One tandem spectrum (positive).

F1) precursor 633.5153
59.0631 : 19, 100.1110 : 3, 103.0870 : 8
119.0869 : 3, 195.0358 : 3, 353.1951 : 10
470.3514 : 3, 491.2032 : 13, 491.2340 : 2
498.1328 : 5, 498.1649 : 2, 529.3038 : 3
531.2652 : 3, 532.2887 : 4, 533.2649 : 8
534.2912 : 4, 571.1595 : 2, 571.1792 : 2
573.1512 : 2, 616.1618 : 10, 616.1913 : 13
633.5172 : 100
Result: Low-mass fragments fit 119.0869 C9H11+, 103.0870 C4H11N2O+. Retention time: 3.0 min.

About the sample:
Method: positive mode
Run type: pooled QC
Title: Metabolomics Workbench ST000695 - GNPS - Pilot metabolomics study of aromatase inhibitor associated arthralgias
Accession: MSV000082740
